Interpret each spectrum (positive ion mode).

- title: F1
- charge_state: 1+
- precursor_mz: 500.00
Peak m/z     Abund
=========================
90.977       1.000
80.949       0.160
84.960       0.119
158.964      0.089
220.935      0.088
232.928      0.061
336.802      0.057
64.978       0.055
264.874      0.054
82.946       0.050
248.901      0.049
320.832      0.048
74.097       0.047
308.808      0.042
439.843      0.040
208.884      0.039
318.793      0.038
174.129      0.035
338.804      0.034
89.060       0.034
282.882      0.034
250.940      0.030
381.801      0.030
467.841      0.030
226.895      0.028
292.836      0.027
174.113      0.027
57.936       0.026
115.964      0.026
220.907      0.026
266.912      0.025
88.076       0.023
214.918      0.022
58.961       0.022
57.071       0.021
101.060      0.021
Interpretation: Likely inorganic or metal-containing ion. Estimated probability 0.80. Eluted at 14.0 min.

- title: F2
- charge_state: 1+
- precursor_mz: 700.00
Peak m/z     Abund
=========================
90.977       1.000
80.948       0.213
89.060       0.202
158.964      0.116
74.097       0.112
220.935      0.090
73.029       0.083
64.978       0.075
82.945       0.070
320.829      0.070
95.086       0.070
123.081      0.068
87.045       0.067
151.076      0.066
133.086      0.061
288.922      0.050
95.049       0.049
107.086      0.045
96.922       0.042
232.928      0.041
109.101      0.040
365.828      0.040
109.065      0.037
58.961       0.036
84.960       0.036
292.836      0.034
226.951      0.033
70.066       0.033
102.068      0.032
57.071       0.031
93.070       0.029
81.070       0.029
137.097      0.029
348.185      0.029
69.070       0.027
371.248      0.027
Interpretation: Likely inorganic or metal-containing ion. This scan alone may not settle the call. Estimated probability 0.78. Eluted at 14.0 min.

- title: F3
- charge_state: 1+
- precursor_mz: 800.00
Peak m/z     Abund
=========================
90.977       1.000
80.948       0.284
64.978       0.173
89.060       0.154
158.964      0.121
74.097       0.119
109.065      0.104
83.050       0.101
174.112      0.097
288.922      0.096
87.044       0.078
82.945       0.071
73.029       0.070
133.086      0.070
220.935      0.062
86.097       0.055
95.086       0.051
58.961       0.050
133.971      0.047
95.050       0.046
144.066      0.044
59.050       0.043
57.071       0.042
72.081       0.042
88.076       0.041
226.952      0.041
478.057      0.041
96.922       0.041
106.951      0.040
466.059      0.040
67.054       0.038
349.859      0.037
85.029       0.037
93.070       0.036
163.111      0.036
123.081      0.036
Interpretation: Small ions: 174.112 C8H16NO3+, 133.086 C6H13O3+, 109.065 C7H9O+, 89.060 C4H9O2+, 87.044 C4H7O2+, 83.050 C5H7O+, 74.097 C4H12N+, 73.029 C3H5O2+. Commonly read as 89.060 (polyethylene glycol unit), though other structures fit. Eluted at 14.0 min.

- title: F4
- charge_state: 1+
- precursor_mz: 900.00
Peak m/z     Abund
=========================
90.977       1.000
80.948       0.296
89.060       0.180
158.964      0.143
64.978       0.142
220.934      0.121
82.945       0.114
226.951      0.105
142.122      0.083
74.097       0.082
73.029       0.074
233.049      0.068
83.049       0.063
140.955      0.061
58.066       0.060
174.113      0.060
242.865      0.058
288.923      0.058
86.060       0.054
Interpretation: Small ions: 174.113 C8H16NO3+, 89.060 C4H9O2+, 86.060 C4H8NO+, 83.049 C5H7O+, 74.097 C4H12N+, 58.066 C3H8N+. Commonly read as 89.060 (polyethylene glycol unit), though other structures fit. Eluted at 14.0 min.

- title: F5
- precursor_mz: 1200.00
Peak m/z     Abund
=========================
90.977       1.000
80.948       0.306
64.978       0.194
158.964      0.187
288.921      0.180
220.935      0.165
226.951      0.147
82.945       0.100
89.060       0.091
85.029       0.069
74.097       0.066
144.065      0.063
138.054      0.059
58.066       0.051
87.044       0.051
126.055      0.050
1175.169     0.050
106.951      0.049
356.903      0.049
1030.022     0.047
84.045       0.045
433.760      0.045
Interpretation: Small ions: 89.060 C4H9O2+, 87.044 C4H7O2+, 85.029 C4H5O2+, 74.097 C4H12N+, 58.066 C3H8N+. Eluted at 14.0 min.

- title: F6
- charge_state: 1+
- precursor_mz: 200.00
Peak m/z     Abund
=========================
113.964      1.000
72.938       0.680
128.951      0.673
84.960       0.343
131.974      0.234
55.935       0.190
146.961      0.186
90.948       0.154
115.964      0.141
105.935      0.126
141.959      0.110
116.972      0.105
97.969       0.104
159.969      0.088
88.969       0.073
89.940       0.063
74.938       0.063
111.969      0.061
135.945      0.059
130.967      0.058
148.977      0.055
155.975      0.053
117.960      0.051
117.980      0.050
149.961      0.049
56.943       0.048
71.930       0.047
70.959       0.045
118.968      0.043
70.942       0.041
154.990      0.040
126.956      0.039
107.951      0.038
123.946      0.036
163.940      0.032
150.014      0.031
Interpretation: Likely inorganic or metal-containing ion. Estimated probability 0.80. Eluted at 14.0 min.

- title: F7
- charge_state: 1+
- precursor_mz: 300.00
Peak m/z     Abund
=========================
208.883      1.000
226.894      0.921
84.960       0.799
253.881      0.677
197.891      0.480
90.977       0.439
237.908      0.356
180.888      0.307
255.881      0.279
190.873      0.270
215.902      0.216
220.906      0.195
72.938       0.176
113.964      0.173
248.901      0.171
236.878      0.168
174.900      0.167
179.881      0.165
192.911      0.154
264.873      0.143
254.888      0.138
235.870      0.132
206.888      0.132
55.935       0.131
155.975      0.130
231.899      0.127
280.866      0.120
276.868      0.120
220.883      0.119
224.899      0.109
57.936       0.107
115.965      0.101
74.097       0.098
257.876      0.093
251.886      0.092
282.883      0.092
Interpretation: Likely inorganic or metal-containing ion. Estimated probability 0.80. Eluted at 14.0 min.

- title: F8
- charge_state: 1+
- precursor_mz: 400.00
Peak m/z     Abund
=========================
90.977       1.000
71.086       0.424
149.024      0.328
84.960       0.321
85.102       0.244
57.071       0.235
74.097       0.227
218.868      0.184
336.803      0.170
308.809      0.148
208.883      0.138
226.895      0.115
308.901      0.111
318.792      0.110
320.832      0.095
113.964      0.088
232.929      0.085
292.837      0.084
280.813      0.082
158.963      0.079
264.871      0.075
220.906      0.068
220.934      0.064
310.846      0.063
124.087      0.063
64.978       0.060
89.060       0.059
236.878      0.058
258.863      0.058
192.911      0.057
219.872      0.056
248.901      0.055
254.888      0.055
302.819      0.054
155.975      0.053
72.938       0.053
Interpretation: Likely inorganic or metal-containing ion. Estimated probability 0.80. Eluted at 14.0 min.

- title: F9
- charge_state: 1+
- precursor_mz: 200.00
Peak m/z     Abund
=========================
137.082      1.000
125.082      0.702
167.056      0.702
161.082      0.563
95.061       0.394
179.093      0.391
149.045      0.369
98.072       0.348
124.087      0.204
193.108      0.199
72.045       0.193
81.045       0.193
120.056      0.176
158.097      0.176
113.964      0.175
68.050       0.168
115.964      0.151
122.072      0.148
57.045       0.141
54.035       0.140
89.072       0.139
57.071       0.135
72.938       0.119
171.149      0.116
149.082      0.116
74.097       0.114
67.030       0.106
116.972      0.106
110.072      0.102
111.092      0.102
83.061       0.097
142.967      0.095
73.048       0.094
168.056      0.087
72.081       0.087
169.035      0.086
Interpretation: Likely inorganic or metal-containing ion. This scan alone may not settle the call. Estimated probability 0.78. Eluted at 14.0 min.

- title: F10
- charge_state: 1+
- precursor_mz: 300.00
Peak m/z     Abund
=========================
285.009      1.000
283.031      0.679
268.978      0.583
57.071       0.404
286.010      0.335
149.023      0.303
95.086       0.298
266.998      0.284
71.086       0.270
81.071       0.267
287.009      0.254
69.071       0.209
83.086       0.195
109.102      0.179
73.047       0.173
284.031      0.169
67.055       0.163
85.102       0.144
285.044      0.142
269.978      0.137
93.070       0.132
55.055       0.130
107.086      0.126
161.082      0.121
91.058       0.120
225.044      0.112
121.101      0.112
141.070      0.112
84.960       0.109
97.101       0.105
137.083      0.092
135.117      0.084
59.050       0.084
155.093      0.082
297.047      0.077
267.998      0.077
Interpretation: Likely inorganic or metal-containing ion. This scan alone may not settle the call. Estimated probability 0.78. Eluted at 14.1 min.

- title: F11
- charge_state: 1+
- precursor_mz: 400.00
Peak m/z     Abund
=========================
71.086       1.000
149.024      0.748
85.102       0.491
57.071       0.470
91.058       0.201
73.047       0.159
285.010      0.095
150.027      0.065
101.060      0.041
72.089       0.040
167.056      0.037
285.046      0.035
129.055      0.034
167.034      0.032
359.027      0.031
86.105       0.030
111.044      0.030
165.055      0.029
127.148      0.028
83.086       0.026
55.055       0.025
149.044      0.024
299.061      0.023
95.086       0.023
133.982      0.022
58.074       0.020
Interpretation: Likely inorganic or metal-containing ion. This scan alone may not settle the call. Estimated probability 0.78. Eluted at 14.1 min.

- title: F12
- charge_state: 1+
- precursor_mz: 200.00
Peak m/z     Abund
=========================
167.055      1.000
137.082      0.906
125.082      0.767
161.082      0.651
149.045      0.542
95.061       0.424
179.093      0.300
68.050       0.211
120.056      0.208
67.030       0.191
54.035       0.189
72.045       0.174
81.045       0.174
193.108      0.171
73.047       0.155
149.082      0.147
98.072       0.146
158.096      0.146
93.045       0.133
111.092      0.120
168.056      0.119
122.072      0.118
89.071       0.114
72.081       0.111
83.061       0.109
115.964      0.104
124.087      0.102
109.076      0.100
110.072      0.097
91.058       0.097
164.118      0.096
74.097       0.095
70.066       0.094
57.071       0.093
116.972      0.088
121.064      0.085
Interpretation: Likely inorganic or metal-containing ion. This scan alone may not settle the call. Estimated probability 0.78. Eluted at 14.1 min.

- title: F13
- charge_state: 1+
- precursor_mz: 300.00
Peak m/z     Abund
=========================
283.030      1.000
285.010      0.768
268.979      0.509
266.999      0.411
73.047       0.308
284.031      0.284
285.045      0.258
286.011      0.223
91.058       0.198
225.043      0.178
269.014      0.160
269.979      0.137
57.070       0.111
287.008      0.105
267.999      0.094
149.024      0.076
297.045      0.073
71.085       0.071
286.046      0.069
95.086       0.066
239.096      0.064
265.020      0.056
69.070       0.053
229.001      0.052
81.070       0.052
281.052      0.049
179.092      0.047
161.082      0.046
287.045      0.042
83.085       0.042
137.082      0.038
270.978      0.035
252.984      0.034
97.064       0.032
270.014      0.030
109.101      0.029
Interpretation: Likely inorganic or metal-containing ion. This scan alone may not settle the call. Estimated probability 0.78. Eluted at 14.1 min.

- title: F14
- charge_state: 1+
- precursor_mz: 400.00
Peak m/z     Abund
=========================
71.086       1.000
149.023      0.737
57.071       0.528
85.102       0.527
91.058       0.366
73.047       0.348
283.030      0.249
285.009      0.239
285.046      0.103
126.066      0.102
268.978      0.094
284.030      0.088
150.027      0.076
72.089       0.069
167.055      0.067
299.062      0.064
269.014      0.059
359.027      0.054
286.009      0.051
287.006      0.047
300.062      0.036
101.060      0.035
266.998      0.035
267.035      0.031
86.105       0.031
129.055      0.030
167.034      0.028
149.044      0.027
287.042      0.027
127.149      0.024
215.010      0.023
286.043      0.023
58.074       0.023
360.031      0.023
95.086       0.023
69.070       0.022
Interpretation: Likely inorganic or metal-containing ion. This scan alone may not settle the call. Estimated probability 0.78. Eluted at 14.1 min.

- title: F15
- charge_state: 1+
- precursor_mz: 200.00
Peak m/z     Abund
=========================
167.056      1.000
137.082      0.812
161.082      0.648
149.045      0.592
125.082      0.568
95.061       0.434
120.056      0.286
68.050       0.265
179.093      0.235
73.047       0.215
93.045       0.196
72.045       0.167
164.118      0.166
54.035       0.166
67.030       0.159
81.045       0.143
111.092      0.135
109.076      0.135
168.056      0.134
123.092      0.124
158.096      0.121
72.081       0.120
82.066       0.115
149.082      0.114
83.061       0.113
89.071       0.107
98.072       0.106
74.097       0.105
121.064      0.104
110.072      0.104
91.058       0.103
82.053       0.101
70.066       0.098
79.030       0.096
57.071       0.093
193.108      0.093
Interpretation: Likely inorganic or metal-containing ion. This scan alone may not settle the call. Estimated probability 0.78. Eluted at 14.2 min.

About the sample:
Acquired on: Q Exactive HF
Preparation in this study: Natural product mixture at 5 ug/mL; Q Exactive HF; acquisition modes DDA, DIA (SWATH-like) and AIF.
Dose: 5 ug/mL
Material: mixture of natural product standards
Method: data-independent acquisition (DIA/SWATH), Q Exactive HF
Run type: standard
Dataset: DDA, DIA and AIF comparison of a mixture of Natural Products.
Keywords: DDA MS/MS, DIA, AIF, Natural Products
